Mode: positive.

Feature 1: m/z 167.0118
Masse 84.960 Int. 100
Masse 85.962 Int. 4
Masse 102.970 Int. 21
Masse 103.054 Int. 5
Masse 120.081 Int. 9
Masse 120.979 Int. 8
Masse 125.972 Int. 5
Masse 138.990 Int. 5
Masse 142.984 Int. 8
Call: Reads as inorganic or metal-containing ion. Estimated probability 0.80. Elutes at 1.5 min.

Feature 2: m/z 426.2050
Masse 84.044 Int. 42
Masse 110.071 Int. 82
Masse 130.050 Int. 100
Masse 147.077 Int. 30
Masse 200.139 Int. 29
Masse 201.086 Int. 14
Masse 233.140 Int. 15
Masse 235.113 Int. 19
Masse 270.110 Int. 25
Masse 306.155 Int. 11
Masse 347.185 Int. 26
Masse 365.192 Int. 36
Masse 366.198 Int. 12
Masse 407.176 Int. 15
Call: Small ions: 130.050 C5H8NO3+, 110.071 C5H8N3+, 84.044 C4H6NO+. Commonly read as 110.071 (histidine immonium), 84.044 (glutamate or glutamine fragment), though other structures fit. No formula scored well. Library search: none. Elutes at 2.6 min.

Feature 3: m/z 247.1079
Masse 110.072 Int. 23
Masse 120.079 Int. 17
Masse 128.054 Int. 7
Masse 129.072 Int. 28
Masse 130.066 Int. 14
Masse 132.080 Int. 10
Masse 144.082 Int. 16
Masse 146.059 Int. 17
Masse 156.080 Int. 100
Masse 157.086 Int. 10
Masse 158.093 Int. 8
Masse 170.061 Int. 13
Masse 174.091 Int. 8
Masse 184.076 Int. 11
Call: Tentative composition C13H15N2O3+. This spectrum alone may not be enough to confirm it. Estimated probability 0.81. Elutes at 2.8 min.
Peak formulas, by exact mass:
- m/z 184.076 C12H10NO+
- m/z 174.091 C11H12NO+
- m/z 170.061 C11H8NO+
- m/z 156.080 C11H10N+
- m/z 144.082 C10H10N+
- m/z 132.080 C9H10N+

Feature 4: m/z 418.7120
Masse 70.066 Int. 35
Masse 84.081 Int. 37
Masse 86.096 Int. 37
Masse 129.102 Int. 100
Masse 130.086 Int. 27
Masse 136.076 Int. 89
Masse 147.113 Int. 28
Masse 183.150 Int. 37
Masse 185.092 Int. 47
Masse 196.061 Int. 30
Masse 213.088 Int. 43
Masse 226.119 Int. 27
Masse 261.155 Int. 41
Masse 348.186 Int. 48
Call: Small ions: 147.113 C6H15N2O2+, 136.076 C8H10NO+, 130.086 C6H12NO2+, 129.102 C6H13N2O+, 86.096 C5H12N+, 70.066 C4H8N+. Commonly read as 136.076 (tyrosine immonium), 86.096 (leucine or isoleucine immonium), 70.066 (proline immonium), though other structures fit. No formula scored well. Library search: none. Elutes at 2.8 min.

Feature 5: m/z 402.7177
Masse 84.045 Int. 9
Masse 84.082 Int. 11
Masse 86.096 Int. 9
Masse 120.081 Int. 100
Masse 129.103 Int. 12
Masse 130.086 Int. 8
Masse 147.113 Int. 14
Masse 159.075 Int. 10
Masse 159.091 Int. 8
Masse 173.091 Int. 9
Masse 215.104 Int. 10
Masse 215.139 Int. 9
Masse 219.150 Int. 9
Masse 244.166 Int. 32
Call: Small ions: 147.113 C6H15N2O2+, 130.086 C6H12NO2+, 129.103 C6H13N2O+, 120.081 C8H10N+, 84.045 C4H6NO+. Commonly read as 120.081 (phenylalanine immonium), though other structures fit. No formula scored well. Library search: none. Elutes at 2.9 min.

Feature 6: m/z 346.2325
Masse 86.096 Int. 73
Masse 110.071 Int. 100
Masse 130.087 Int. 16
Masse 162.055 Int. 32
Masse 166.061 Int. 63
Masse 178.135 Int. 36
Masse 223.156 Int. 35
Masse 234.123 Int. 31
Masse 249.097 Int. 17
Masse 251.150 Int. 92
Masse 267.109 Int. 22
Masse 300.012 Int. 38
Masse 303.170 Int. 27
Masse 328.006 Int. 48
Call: Tentative composition C16H32N3O5+. This scan alone may not settle the call. Estimated probability 0.61. Elutes at 2.9 min.
Peak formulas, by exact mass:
- m/z 223.156 C13H21NO2+•
- m/z 178.135 C12H18O+•
- m/z 166.061 C7H8N3O2+
- m/z 162.055 C9H8NO2+
- m/z 130.087 C6H12NO2+
- m/z 110.071 C5H8N3+
- m/z 86.096 C5H12N+

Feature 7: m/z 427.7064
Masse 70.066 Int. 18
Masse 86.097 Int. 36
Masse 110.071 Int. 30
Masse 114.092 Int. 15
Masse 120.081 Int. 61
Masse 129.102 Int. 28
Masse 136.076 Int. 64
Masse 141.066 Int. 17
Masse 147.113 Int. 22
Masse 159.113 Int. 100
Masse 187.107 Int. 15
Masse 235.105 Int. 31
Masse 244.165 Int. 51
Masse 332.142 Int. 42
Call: Small ions: 159.113 C7H15N2O2+, 147.113 C6H15N2O2+, 141.066 C6H9N2O2+, 136.076 C8H10NO+, 129.102 C6H13N2O+, 120.081 C8H10N+, 114.092 C6H12NO+, 110.071 C5H8N3+, 86.097 C5H12N+. Commonly read as 136.076 (tyrosine immonium), 120.081 (phenylalanine immonium), 110.071 (histidine immonium), though other structures fit. No formula scored well. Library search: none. Elutes at 3.1 min.

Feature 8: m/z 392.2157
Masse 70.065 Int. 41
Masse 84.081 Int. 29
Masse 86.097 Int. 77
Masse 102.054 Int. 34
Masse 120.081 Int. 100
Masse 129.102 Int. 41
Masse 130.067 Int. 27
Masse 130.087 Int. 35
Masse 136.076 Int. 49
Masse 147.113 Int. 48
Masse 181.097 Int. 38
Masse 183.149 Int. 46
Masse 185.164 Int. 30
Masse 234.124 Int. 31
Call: Small ions: 147.113 C6H15N2O2+, 136.076 C8H10NO+, 130.087 C6H12NO2+, 129.102 C6H13N2O+, 120.081 C8H10N+, 86.097 C5H12N+, 84.081 C5H10N+, 70.065 C4H8N+. Commonly read as 136.076 (tyrosine immonium), 120.081 (phenylalanine immonium), 86.097 (leucine or isoleucine immonium), though other structures fit. No formula scored well. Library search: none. Elutes at 3.2 min.

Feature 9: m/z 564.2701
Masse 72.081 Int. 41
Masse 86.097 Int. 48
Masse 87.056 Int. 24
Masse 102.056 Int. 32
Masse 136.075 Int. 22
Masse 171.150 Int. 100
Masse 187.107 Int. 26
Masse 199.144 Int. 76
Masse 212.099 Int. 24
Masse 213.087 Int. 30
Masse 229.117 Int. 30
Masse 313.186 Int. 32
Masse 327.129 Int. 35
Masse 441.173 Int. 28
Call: Small ions: 171.150 C9H19N2O+, 136.075 C8H10NO+, 86.097 C5H12N+, 72.081 C4H10N+. Commonly read as 136.075 (tyrosine immonium), 86.097 (leucine or isoleucine immonium), though other structures fit. No formula scored well. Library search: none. Elutes at 3.2 min.

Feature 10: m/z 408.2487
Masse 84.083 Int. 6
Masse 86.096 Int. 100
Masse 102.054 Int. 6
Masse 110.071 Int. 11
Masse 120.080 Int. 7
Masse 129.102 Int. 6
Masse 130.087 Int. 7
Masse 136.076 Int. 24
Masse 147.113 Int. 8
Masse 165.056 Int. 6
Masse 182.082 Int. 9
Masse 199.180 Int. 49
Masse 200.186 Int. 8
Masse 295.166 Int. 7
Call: Likely Leu-Leu-Tyr, CC(C)CC(N)C(=O)NC(CC(C)C)C(=O)NC(Cc1ccc(O)cc1)C(=O)O or a close isomer (C21H33N3O5, [M+H]+). Estimated probability 0.84. Elutes at 3.3 min.
Structure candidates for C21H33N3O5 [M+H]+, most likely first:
- Leu-Leu-Tyr, CC(C)CC(N)C(=O)NC(CC(C)C)C(=O)NC(Cc1ccc(O)cc1)C(=O)O (6%)
- Leu-Ile-Tyr, CCC(C)C(NC(=O)C(N)CC(C)C)C(=O)NC(Cc1ccc(O)cc1)C(=O)O (5%)
- Ile-Leu-Tyr, CCC(C)C(N)C(=O)NC(CC(C)C)C(=O)NC(Cc1ccc(O)cc1)C(=O)O (3%)
- not listed (86%)
Peak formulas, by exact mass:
- m/z 295.166 C15H23N2O4+
- m/z 199.180 C11H23N2O+
- m/z 182.082 C9H12NO3+
- m/z 147.113 C6H15N2O2+
- m/z 136.076 C8H10NO+
- m/z 129.102 C6H13N2O+
- m/z 120.080 C8H10N+
- m/z 110.071 C5H8N3+
- m/z 86.096 C5H12N+

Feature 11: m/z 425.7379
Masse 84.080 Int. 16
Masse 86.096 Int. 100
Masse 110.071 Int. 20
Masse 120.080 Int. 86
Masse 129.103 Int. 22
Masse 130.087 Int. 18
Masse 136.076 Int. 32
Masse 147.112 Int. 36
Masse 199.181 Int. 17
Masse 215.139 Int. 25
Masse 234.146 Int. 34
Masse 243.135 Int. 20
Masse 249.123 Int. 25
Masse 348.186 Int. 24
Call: Small ions: 147.112 C6H15N2O2+, 136.076 C8H10NO+, 129.103 C6H13N2O+, 110.071 C5H8N3+, 86.096 C5H12N+. Commonly read as 136.076 (tyrosine immonium), 110.071 (histidine immonium), 86.096 (leucine or isoleucine immonium), though other structures fit. No formula scored well. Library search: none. Elutes at 3.4 min.

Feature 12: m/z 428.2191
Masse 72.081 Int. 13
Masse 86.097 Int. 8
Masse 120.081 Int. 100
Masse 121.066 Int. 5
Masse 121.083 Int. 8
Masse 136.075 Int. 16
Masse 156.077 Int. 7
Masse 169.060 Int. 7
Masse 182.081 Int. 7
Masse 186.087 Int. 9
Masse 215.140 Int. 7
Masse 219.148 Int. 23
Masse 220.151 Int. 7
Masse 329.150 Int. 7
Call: Tentatively Val-Phe-Tyr, CC(C)C(N)C(=O)NC(Cc1ccccc1)C(=O)NC(Cc1ccc(O)cc1)C(=O)O or a related isomer (C23H29N3O5, [M+H]+). Estimated probability 0.53. Elutes at 3.4 min.
Structure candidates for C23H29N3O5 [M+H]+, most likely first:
- Val-Phe-Tyr, CC(C)C(N)C(=O)NC(Cc1ccccc1)C(=O)NC(Cc1ccc(O)cc1)C(=O)O (53%)
- Phe-Val-Tyr, CC(C)C(NC(=O)C(N)Cc1ccccc1)C(=O)NC(Cc1ccc(O)cc1)C(=O)O (15%)
- not listed (32%)
Peak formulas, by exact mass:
- m/z 329.150 C18H21N2O4+
- m/z 215.140 C10H19N2O3+
- m/z 186.087 C7H12N3O3+
- m/z 182.081 C9H12NO3+
- m/z 169.060 C7H9N2O3+
- m/z 156.077 C6H10N3O2+
- m/z 136.075 C8H10NO+
- m/z 121.066 C8H9O+
- m/z 120.081 C8H10N+
- m/z 86.097 C5H12N+
- m/z 72.081 C4H10N+

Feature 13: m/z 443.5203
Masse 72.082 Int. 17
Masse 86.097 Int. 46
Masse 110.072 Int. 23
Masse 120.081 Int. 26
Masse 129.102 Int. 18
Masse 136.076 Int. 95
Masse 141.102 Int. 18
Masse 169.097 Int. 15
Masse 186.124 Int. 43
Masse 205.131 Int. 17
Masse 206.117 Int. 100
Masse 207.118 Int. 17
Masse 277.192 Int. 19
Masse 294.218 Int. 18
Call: Small ions: 169.097 C8H13N2O2+, 141.102 C7H13N2O+, 136.076 C8H10NO+, 129.102 C6H13N2O+, 120.081 C8H10N+, 110.072 C5H8N3+. Commonly read as 136.076 (tyrosine immonium), 120.081 (phenylalanine immonium), 110.072 (histidine immonium), though other structures fit. No formula scored well. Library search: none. Elutes at 3.5 min.

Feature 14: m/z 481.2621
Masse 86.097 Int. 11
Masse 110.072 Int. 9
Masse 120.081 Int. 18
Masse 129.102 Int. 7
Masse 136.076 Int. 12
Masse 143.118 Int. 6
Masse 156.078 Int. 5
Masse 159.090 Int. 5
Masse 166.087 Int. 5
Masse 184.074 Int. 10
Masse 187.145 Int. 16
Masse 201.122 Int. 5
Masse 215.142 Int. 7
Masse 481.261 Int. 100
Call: Small ions: 143.118 C7H15N2O+, 136.076 C8H10NO+, 120.081 C8H10N+, 110.072 C5H8N3+. Commonly read as 136.076 (tyrosine immonium), 120.081 (phenylalanine immonium), 110.072 (histidine immonium), though other structures fit. No formula scored well. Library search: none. Elutes at 3.5 min.

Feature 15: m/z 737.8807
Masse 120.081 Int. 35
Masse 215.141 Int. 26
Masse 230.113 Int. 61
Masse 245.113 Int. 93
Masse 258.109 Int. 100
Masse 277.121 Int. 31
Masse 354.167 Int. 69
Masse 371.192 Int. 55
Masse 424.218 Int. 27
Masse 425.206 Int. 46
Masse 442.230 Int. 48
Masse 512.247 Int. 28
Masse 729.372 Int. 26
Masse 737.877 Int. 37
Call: Small ions: 120.081 C8H10N+. Commonly read as 120.081 (phenylalanine immonium), though other structures fit. No formula scored well. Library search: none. Elutes at 3.6 min.

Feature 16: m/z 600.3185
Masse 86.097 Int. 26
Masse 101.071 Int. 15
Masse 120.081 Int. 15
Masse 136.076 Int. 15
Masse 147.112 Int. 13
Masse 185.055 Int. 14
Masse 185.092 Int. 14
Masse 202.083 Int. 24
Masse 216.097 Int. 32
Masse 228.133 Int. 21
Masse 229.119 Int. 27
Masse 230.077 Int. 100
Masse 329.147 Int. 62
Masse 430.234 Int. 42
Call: Small ions: 147.112 C6H15N2O2+, 136.076 C8H10NO+, 120.081 C8H10N+, 101.071 C4H9N2O+. Commonly read as 136.076 (tyrosine immonium), though other structures fit. No formula scored well. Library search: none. Elutes at 3.8 min.

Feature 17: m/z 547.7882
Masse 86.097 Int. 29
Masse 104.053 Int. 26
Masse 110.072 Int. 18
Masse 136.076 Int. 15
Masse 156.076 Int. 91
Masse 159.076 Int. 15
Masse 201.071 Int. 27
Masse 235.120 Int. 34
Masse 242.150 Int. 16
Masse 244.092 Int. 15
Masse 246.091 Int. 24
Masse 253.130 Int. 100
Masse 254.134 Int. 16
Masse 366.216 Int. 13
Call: Small ions: 159.076 C6H11N2O3+, 156.076 C6H10N3O2+, 136.076 C8H10NO+, 110.072 C5H8N3+, 86.097 C5H12N+. Commonly read as 110.072 (histidine immonium), 86.097 (leucine or isoleucine immonium), though other structures fit. No formula scored well. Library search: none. Elutes at 3.8 min.

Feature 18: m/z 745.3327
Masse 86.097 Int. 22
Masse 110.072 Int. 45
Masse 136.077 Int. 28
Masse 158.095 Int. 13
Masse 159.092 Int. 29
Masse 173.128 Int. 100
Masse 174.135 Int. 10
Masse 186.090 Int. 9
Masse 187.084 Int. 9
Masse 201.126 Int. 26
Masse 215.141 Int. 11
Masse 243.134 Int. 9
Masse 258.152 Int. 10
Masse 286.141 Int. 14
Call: Small ions: 174.135 C6H16N5O+, 173.128 C8H17N2O2+, 159.092 C10H11N2+, 110.072 C5H8N3+. Commonly read as 159.092 (tryptophan immonium), 110.072 (histidine immonium), though other structures fit. No formula scored well. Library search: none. Elutes at 4.0 min.

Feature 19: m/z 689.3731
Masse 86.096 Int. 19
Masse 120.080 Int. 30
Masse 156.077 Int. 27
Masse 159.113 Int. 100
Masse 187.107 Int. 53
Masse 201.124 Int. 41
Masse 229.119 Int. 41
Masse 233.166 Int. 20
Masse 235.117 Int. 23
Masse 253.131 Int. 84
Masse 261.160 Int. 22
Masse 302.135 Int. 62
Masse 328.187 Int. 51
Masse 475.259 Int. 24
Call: Small ions: 159.113 C7H15N2O2+, 156.077 C6H10N3O2+, 120.080 C8H10N+. Commonly read as 120.080 (phenylalanine immonium), though other structures fit. No formula scored well. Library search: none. Elutes at 4.1 min.

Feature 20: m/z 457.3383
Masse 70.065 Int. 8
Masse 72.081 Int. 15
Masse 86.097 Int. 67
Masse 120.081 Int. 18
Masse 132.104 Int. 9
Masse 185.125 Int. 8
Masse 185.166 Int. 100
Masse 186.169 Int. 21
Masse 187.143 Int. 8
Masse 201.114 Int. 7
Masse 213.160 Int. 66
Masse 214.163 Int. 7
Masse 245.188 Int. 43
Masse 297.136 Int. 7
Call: C23H45N4O5+; most likely C23H44N4O5 as [M+H]+. No structure assigned. This scan alone may not settle the call. Estimated probability 0.90. Elutes at 4.1 min.
Peak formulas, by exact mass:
- m/z 245.188 C15H23N3+•
- m/z 213.160 C11H21N2O2+
- m/z 201.114 C11H13N4+
- m/z 120.081 C8H10N+
- m/z 86.097 C5H12N+
- m/z 72.081 C4H10N+
- m/z 70.065 C4H8N+

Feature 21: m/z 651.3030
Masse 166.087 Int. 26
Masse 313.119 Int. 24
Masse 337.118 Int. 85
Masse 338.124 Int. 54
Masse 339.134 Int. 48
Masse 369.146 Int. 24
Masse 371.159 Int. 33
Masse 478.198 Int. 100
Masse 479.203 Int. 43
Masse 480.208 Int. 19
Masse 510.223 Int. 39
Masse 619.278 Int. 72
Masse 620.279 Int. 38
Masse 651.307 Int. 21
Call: C34H43N4O9+; most likely C34H42N4O9 as [M+H]+. No structure assigned. Likely class: Tetrapyrroles and derivatives. Estimated probability 0.89. Elutes at 4.1 min.
Structure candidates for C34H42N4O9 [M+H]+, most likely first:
- COC(=O)C1C(=O)c2c([nH]c(CC3NC(=O)C(C)=C3CCO)c2C)C1c1[nH]c(CC2NC(=O)C(CCO)=C2C)c(C)c1CCC(=O)O (in silico) (17%)
- not listed (83%)
Peak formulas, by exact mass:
- m/z 651.307 C34H43N4O9+ precursor
- m/z 619.278 C33H39N4O8+
- m/z 510.223 C27H32N3O7+
- m/z 478.198 C26H28N3O6+
- m/z 371.159 C20H23N2O5+
- m/z 369.146 C20H21N2O5+
- m/z 339.134 C19H19N2O4+
- m/z 338.124 C16H20NO7+
- m/z 337.118 C19H17N2O4+
- m/z 313.119 C17H17N2O4+
- m/z 166.087 C9H12NO2+

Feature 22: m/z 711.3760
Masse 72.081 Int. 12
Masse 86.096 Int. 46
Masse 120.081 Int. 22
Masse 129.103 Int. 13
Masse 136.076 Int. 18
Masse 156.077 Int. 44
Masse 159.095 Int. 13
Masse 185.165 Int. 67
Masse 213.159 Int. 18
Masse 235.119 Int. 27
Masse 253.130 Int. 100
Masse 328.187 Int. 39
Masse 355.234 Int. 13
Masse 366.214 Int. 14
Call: Small ions: 156.077 C6H10N3O2+, 136.076 C8H10NO+, 129.103 C6H13N2O+, 120.081 C8H10N+. Commonly read as 136.076 (tyrosine immonium), 120.081 (phenylalanine immonium), though other structures fit. No formula scored well. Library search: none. Elutes at 4.1 min.

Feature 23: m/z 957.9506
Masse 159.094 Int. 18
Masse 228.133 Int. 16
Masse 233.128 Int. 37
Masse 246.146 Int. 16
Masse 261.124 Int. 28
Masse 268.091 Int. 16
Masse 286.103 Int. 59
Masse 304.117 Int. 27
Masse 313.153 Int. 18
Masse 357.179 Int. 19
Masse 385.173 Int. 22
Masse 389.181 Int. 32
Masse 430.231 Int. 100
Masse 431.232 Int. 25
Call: No formula scored well. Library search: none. Elutes at 4.2 min.

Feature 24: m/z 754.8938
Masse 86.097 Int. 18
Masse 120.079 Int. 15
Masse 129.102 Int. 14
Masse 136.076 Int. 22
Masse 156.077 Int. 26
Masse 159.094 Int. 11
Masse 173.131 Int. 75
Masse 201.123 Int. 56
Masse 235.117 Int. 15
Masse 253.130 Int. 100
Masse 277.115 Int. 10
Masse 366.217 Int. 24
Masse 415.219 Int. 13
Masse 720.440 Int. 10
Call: Small ions: 156.077 C6H10N3O2+, 129.102 C6H13N2O+, 86.097 C5H12N+. Commonly read as 86.097 (leucine or isoleucine immonium), though other structures fit. No formula scored well. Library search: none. Elutes at 4.2 min.

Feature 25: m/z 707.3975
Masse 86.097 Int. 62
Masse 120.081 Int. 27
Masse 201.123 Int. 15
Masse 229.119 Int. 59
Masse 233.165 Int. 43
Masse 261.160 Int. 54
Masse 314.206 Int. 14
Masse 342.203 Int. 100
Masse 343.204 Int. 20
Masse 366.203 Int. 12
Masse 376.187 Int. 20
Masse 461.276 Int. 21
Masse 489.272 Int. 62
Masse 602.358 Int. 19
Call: C34H55N6O10+; most likely C34H54N6O10 as [M+H]+. No structure assigned. Estimated probability 0.88. Elutes at 4.2 min.
Peak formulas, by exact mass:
- m/z 489.272 C25H37N4O6+
- m/z 376.187 C19H26N3O5+
- m/z 366.203 C18H28N3O5+
- m/z 342.203 C16H28N3O5+
- m/z 314.206 C13H26N6O3+•
- m/z 261.160 C15H21N2O2+
- m/z 233.165 C14H21N2O+
- m/z 201.123 C9H17N2O3+
- m/z 120.081 C8H10N+
- m/z 86.097 C5H12N+

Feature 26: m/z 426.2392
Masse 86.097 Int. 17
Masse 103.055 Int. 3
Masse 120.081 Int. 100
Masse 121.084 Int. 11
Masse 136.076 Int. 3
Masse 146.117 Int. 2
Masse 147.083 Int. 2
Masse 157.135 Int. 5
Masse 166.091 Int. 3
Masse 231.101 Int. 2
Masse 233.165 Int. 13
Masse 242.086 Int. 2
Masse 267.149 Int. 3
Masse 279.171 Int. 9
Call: Tentatively Leu-Phe-Phe, CC(C)CC(N)C(=O)NC(Cc1ccccc1)C(=O)NC(Cc1ccccc1)C(=O)O or a related isomer (C24H31N3O4, [M+H]+). Likely class: Polypeptides. Estimated probability 0.53. Elutes at 4.2 min.
Structure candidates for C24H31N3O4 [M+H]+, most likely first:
- Phe-Leu-Phe, CC(C)CC(NC(=O)C(N)Cc1ccccc1)C(=O)NC(Cc1ccccc1)C(=O)O (25%)
- Leu-Phe-Phe, CC(C)CC(N)C(=O)NC(Cc1ccccc1)C(=O)NC(Cc1ccccc1)C(=O)O (14%)
- Phe-Phe-Leu, CC(C)CC(NC(=O)C(Cc1ccccc1)NC(=O)C(N)Cc1ccccc1)C(=O)O (4%)
- Phe-Ile-Phe, CCC(C)C(NC(=O)C(N)Cc1ccccc1)C(=O)NC(Cc1ccccc1)C(=O)O (3%)
- not listed (54%)
Peak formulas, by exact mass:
- m/z 279.171 C15H23N2O3+
- m/z 233.165 C14H21N2O+
- m/z 120.081 C8H10N+
- m/z 86.097 C5H12N+

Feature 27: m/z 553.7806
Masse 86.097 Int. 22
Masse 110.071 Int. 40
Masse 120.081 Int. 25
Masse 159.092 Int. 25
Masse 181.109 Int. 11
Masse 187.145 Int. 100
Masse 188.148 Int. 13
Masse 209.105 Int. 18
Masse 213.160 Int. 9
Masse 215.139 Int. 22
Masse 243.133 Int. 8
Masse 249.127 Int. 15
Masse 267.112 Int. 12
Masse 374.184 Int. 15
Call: Small ions: 120.081 C8H10N+, 110.071 C5H8N3+, 86.097 C5H12N+. Commonly read as 120.081 (phenylalanine immonium), 110.071 (histidine immonium), 86.097 (leucine or isoleucine immonium), though other structures fit. No formula scored well. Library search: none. Elutes at 4.3 min.

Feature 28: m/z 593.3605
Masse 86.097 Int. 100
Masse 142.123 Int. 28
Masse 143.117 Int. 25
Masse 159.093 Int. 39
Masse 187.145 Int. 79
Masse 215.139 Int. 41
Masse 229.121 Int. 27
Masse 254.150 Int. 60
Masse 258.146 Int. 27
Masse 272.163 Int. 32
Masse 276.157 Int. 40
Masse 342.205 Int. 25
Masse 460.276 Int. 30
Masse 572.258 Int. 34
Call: Small ions: 143.117 C7H15N2O+, 142.123 C8H16NO+, 86.097 C5H12N+. Commonly read as 86.097 (leucine or isoleucine immonium), though other structures fit. No formula scored well. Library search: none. Elutes at 4.3 min.

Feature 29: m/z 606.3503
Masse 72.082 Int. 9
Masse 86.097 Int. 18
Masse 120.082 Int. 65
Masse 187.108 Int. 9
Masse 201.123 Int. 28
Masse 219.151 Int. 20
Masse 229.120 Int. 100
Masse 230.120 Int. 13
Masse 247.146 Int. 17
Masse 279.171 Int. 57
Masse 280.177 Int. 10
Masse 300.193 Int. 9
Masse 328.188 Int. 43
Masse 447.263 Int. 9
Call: C30H48N5O8+; most likely C30H47N5O8 as [M+H]+. No structure assigned. Likely class: Polypeptides. Estimated probability 0.98. Elutes at 4.3 min.
Peak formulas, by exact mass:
- m/z 279.171 C15H23N2O3+
- m/z 201.123 C9H17N2O3+
- m/z 187.108 C8H15N2O3+
- m/z 120.082 C8H10N+
- m/z 86.097 C5H12N+
- m/z 72.082 C4H10N+

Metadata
Organism or sample type: Mus musculus
Acquired on: maXis
Preparation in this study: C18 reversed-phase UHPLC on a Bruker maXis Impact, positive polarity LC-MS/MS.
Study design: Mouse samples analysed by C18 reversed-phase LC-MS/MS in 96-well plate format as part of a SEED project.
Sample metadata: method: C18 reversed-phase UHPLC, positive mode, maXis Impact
Data set: SEED - select analysis files
Accession: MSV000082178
